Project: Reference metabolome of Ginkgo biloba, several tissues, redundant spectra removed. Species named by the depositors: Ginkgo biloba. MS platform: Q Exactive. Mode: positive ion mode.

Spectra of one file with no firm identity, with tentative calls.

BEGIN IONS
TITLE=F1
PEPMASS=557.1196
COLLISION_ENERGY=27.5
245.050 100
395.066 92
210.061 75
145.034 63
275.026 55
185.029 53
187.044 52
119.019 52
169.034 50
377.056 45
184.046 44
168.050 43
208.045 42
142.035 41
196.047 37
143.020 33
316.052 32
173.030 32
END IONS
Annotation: Precursor loses C6H10O5 to 395.066, C6H12O6 to 377.056. Formula: undetermined. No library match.

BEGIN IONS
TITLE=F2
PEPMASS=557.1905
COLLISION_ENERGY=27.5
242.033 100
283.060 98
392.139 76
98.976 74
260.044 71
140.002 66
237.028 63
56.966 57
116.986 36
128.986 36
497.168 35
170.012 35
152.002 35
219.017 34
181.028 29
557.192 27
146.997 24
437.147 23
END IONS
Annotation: Formula: undetermined. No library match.

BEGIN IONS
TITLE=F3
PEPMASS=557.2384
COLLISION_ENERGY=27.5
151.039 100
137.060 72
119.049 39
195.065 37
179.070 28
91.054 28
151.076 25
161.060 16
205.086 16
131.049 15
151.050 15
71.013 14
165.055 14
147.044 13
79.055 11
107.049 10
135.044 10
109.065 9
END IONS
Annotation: Best ion formula, uncertain: C30H37O10+. Confidence 0.83.
Peak formulas, by exact mass: 71.013 C3H3O2+; 79.055 C6H7+; 91.054 C7H7+; 107.049 C7H7O+; 109.065 C7H9O+; 119.049 C8H7O+; 131.049 C9H7O+; 135.044 C8H7O2+; 137.060 C8H9O2+; 147.044 C9H7O2+; 151.039 C8H7O3+; 151.076 C9H11O2+; 161.060 C10H9O2+; 165.055 C9H9O3+; 179.070 C10H11O3+; 195.065 C10H11O4+; 205.086 C12H13O3+

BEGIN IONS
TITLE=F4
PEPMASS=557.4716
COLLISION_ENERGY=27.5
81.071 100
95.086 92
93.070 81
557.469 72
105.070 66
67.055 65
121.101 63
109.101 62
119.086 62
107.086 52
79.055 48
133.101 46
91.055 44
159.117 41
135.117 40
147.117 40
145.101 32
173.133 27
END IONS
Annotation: Fragments with one fitting formula: 173.133 C13H17+, 159.117 C12H15+, 147.117 C11H15+, 145.101 C11H13+, 135.117 C10H15+, 133.101 C10H13+, 121.101 C9H13+, 119.086 C9H11+, 109.101 C8H13+, 107.086 C8H11+, 105.070 C8H9+, 93.070 C7H9+, 91.055 C7H7+, 79.055 C6H7+. Often a marker: 91.055 (benzyl or tropylium); isomers are possible. Formula: undetermined. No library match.

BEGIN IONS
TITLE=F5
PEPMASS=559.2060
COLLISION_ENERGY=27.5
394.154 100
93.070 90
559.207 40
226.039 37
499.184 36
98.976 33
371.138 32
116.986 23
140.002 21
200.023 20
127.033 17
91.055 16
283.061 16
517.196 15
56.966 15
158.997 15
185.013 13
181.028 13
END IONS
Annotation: Precursor loses C2H2O to 517.196. Fragments with one fitting formula: 93.070 C7H9+, 91.055 C7H7+. Often a marker: 91.055 (benzyl or tropylium); isomers are possible. Formula: undetermined. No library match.

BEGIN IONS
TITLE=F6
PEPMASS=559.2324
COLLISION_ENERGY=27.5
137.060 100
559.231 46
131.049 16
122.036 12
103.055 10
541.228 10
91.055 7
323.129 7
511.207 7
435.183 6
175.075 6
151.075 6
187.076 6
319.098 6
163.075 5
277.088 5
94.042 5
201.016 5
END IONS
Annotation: Fragments with one fitting formula: 103.055 C8H7+, 91.055 C7H7+. Formula: undetermined. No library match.

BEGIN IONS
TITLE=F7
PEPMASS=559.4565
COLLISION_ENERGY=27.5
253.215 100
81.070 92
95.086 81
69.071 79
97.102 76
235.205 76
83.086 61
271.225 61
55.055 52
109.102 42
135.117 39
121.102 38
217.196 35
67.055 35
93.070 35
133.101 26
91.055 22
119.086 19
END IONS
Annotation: Fragments with one fitting formula: 135.117 C10H15+, 133.101 C10H13+, 121.102 C9H13+, 119.086 C9H11+, 109.102 C8H13+, 97.102 C7H13+, 95.086 C7H11+, 93.070 C7H9+, 83.086 C6H11+, 81.070 C6H9+. Formula: undetermined. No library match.

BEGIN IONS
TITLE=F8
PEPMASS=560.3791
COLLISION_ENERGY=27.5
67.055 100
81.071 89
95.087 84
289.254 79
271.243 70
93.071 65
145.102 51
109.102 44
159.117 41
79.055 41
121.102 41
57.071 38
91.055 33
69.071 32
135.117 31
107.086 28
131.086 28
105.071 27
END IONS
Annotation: Best ion formula, uncertain: C29H54NO9+. Confidence 0.54.
Peak formulas, by exact mass: 57.071 C4H9+; 67.055 C5H7+; 69.071 C5H9+; 79.055 C6H7+; 81.071 C6H9+; 91.055 C7H7+; 93.071 C7H9+; 95.087 C7H11+; 105.071 C8H9+; 107.086 C8H11+; 109.102 C8H13+; 121.102 C9H13+; 131.086 C10H11+; 135.117 C10H15+; 145.102 C11H13+; 159.117 C12H15+; 271.243 C20H31+

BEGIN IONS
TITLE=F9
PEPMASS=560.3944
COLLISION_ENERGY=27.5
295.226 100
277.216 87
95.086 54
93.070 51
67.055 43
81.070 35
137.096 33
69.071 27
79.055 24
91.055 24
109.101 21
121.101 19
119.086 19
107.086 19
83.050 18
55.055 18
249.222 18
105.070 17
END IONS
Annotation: Best ion formula, uncertain: C33H54NO6+. Confidence 0.78.
Peak formulas, by exact mass: 55.055 C4H7+; 67.055 C5H7+; 69.071 C5H9+; 79.055 C6H7+; 81.070 C6H9+; 83.050 C5H7O+; 91.055 C7H7+; 93.070 C7H9+; 95.086 C7H11+; 105.070 C8H9+; 107.086 C8H11+; 109.101 C8H13+; 119.086 C9H11+; 121.101 C9H13+; 137.096 C9H13O+; 249.222 C17H29O+; 277.216 C18H29O2+

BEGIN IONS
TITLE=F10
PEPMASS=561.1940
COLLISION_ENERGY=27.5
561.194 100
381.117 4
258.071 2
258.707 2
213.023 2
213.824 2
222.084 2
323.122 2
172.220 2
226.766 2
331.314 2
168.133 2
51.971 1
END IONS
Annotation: Best ion formula, uncertain: C26H34NaO12+.

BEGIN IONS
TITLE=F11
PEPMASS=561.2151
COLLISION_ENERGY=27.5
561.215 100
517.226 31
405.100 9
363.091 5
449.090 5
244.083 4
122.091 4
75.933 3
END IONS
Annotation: Precursor loses CO2 to 517.226. Formula candidates: C28H32F3N4O3S+, score 0.14. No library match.

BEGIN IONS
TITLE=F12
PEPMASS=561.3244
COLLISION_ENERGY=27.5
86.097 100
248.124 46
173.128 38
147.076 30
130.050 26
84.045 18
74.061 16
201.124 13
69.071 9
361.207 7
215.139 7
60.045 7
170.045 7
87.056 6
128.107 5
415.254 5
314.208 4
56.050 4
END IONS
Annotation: Best ion formula, uncertain: C24H45N6O9+. Confidence 0.82.
Possible structures for C24H44N6O9 [M+H]+ (probability): CCC(C)C(N)C(=O)NC(C(=O)NC(C(=O)NC(C(=O)NC(CCC(N)=O)C(=O)O)C(C)O)C(C)C)C(C)O (in silico) (0.05); CCC(C)C(NC(=O)C(N)CO)C(=O)NC(CCC(N)=O)C(=O)NC(C(=O)NC(C(=O)O)C(C)O)C(C)CC (0.04); CCC(C)C(NC(=O)C(CO)NC(=O)C(N)CC(C)C)C(=O)NC(C(=O)NC(CCC(N)=O)C(=O)O)C(C)O (in silico) (0.03); none of these (0.88)
Peak formulas, by exact mass: 60.045 C2H6NO+; 69.071 C5H9+; 74.061 C3H8NO+; 84.045 C4H6NO+; 86.097 C5H12N+; 87.056 C3H7N2O+; 128.107 C7H14NO+; 130.050 C5H8NO3+; 147.076 C5H11N2O3+; 170.045 C7H8NO4+; 173.128 C8H17N2O2+; 201.124 C9H17N2O3+; 215.139 C10H19N2O3+; 248.124 C9H18N3O5+; 415.254 C19H35N4O6+

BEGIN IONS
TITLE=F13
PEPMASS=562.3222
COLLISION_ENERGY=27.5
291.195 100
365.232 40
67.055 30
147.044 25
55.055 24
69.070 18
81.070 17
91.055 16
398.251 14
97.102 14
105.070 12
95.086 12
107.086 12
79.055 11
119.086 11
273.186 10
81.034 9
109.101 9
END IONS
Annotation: Ion C27H48NO11+, likely [M+NH4]+ of C27H44O11; structure open. Confidence 0.84.
Peak formulas, by exact mass: 55.055 C4H7+; 67.055 C5H7+; 69.070 C5H9+; 79.055 C6H7+; 81.034 C5H5O+; 81.070 C6H9+; 91.055 C7H7+; 95.086 C7H11+; 97.102 C7H13+; 105.070 C8H9+; 107.086 C8H11+; 109.101 C8H13+; 119.086 C9H11+; 147.044 C9H7O2+; 273.186 C18H25O2+; 291.195 C18H27O3+; 365.232 C21H33O5+

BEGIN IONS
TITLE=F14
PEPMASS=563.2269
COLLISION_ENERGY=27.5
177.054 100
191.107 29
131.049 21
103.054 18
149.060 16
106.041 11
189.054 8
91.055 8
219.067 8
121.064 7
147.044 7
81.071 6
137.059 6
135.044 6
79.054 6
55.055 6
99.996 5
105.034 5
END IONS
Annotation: Fragments with one fitting formula: 103.054 C8H7+, 91.055 C7H7+, 79.054 C6H7+. Formula: undetermined. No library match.

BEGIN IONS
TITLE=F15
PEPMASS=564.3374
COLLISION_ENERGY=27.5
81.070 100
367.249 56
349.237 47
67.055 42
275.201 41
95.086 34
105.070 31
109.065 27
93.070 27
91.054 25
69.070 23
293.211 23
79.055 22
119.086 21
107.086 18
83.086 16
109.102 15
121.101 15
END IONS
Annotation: A weak lead: MGMG 18:3;O2, C27H46O11, [M+NH4]+. Confidence 0.50.
Peak formulas, by exact mass: 67.055 C5H7+; 69.070 C5H9+; 79.055 C6H7+; 81.070 C6H9+; 83.086 C6H11+; 91.054 C7H7+; 93.070 C7H9+; 95.086 C7H11+; 105.070 C8H9+; 107.086 C8H11+; 109.065 C7H9O+; 109.102 C8H13+; 119.086 C9H11+; 121.101 C9H13+; 275.201 C18H27O2+; 293.211 C18H29O3+; 367.249 C21H35O5+

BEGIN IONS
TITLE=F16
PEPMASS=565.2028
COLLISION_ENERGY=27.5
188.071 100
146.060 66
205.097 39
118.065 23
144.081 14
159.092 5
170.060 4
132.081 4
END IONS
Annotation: Formula candidates: C26H33N2O12+, score 0.67. If C26H33N2O12+: fragment formulas: 205.097 C11H13N2O2+, 188.071 C11H10NO2+, 170.060 C11H8NO+, 159.092 C10H11N2+, 146.060 C9H8NO+, 144.081 C10H10N+, 118.065 C8H8N+. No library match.

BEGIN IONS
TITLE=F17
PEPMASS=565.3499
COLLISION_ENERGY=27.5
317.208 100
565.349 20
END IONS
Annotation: Formula candidates: C33H50NaO6+, score 0.10. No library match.

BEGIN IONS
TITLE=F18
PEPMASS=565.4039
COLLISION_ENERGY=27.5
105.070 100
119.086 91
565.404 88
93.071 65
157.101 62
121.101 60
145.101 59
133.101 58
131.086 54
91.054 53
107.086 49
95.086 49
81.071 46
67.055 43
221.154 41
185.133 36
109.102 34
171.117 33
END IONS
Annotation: Tentatively CC(C#CC1=C(C)CC(O)CC1(C)C)=CC=CC(C)=CC=CC=C(C)C=CC=C(C)C#CC1C(C)=CC(O)CC1(C)C or a related isomer (C40H52O2, [M+H]+). Likely class: Prenol lipids. Confidence 0.51.
Possible structures (probability): violaxanthin, CC(C=CC=C(C)C=CC12OC1(C)CC(O)CC2(C)C)=CC=CC=C(C)C=CC=C(C)C=CC12OC1(C)CC(O)CC2(C)C as [M+H-2H2O]+ (0.05); CC(C#CC1=C(C)CC(O)CC1(C)C)=CC=CC(C)=CC=CC=C(C)C=CC=C(C)C#CC1C(C)=CC(O)CC1(C)C as [M+H]+ (0.05); none of these (0.90)
Peak formulas, by exact mass: 67.055 C5H7+; 81.071 C6H9+; 91.054 C7H7+; 93.071 C7H9+; 95.086 C7H11+; 105.070 C8H9+; 107.086 C8H11+; 109.102 C8H13+; 119.086 C9H11+; 121.101 C9H13+; 131.086 C10H11+; 133.101 C10H13+; 145.101 C11H13+; 157.101 C12H13+; 171.117 C13H15+; 185.133 C14H17+; 221.154 C14H21O2+; 565.404 C40H53O2+ precursor

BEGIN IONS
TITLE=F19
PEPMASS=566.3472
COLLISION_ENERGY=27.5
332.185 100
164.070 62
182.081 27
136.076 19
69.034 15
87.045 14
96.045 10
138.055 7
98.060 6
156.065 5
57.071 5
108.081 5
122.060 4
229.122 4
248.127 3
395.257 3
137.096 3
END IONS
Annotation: Best ion formula, uncertain: C34H48NO6+. Confidence 0.57.
Peak formulas, by exact mass: 57.071 C4H9+; 69.034 C4H5O+; 87.045 C4H7O2+; 96.045 C5H6NO+; 98.060 C5H8NO+; 108.081 C7H10N+; 122.060 C7H8NO+; 136.076 C8H10NO+; 138.055 C7H8NO2+; 156.065 C7H10NO3+; 164.070 C9H10NO2+; 182.081 C9H12NO3+; 229.122 C15H17O2+; 332.185 C19H26NO4+

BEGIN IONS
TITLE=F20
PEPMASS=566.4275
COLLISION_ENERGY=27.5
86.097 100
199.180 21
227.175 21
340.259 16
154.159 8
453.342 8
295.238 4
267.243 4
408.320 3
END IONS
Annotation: Tentatively Viscumamide, CCC(C)C1NC(=O)C(CC(C)C)NC(=O)C(C(C)CC)NC(=O)C(CC(C)C)NC(=O)C(CC(C)C)NC1=O or a related isomer (C30H55N5O5, [M+H]+). Likely class: Carboxylic acids and derivatives. Confidence 0.51.
Possible structures for C30H55N5O5 [M+H]+ (probability): CC(C)CC1NC(=O)C(CC(C)C)NC(=O)C(CC(C)C)NC(=O)C(CC(C)C)NC(=O)C(CC(C)C)NC1=O (0.19); Viscumamide, CCC(C)C1NC(=O)C(CC(C)C)NC(=O)C(C(C)CC)NC(=O)C(CC(C)C)NC(=O)C(CC(C)C)NC1=O (0.13); Clavatustide C, CCC(C)C1NC(=O)C(CC(C)C)NC(=O)C(CC(C)C)NC(=O)C(CC(C)C)NC(=O)C(C(C)CC)NC1=O (0.07); Cyclo-(L-Ile-Leu-Leu-Leu-Leu), CCC(C)C1NC(=O)C(CC(C)C)NC(=O)C(CC(C)C)NC(=O)C(CC(C)C)NC(=O)C(CC(C)C)NC1=O (0.07); none of these (0.54)
Peak formulas, by exact mass: 86.097 C5H12N+; 154.159 C10H20N+; 199.180 C11H23N2O+; 227.175 C12H23N2O2+; 295.238 C17H31N2O2+; 340.259 C18H34N3O3+

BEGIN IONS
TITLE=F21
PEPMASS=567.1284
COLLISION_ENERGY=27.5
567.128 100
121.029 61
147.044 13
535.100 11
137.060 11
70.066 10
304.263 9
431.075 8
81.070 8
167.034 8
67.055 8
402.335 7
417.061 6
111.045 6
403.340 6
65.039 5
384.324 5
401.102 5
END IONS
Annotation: Fragments with one fitting formula: 111.045 C6H7O2+, 81.070 C6H9+. Formula: undetermined. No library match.

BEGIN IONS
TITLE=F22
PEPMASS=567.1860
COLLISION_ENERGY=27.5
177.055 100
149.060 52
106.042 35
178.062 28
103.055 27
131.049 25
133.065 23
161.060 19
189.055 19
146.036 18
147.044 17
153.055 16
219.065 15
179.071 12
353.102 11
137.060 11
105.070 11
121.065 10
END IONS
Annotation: Best ion formula, uncertain: C30H31O11+. Confidence 0.70.
Peak formulas, by exact mass: 103.055 C8H7+; 105.070 C8H9+; 106.042 C7H6O+•; 121.065 C8H9O+; 131.049 C9H7O+; 133.065 C9H9O+; 137.060 C8H9O2+; 146.036 C9H6O2+•; 147.044 C9H7O2+; 149.060 C9H9O2+; 153.055 C8H9O3+; 161.060 C10H9O2+; 177.055 C10H9O3+; 178.062 C10H10O3+•; 179.071 C10H11O3+; 189.055 C11H9O3+; 219.065 C12H11O4+; 353.102 C20H17O6+

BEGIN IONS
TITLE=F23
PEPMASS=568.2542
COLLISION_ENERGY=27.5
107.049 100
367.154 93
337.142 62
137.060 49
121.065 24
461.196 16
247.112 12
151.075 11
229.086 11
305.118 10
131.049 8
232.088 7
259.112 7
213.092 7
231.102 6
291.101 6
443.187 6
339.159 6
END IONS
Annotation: Fragments with one fitting formula: 131.049 C9H7O+, 121.065 C8H9O+, 107.049 C7H7O+. Formula: undetermined. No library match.

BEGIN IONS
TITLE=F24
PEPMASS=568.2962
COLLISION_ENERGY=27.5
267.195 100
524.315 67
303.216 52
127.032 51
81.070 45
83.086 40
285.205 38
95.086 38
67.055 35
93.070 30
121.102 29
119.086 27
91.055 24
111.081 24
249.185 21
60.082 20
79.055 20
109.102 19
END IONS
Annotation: Best ion formula, uncertain: C25H46NO13+. Confidence 0.59.
Peak formulas, by exact mass: 60.082 C3H10N+; 67.055 C5H7+; 79.055 C6H7+; 81.070 C6H9+; 83.086 C6H11+; 91.055 C7H7+; 93.070 C7H9+; 95.086 C7H11+; 109.102 C8H13+; 111.081 C7H11O+; 119.086 C9H11+; 121.102 C9H13+; 249.185 C16H25O2+; 267.195 C16H27O3+; 285.205 C16H29O4+; 303.216 C16H31O5+

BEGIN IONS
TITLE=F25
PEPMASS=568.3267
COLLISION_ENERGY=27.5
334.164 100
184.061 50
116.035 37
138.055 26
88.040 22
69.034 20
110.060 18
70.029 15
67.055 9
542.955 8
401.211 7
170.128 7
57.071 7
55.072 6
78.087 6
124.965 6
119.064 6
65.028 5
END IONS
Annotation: Formula candidates: C33H46NO7+, score 0.66. If C33H46NO7+: peaks explained: 334.164 C18H24NO5+, 184.061 C8H10NO4+, 138.055 C7H8NO2+, 116.035 C4H6NO3+, 110.060 C6H8NO+, 88.040 C3H6NO2+, 70.029 C3H4NO+, 69.034 C4H5O+, 67.055 C5H7+, 57.071 C4H9+. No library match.
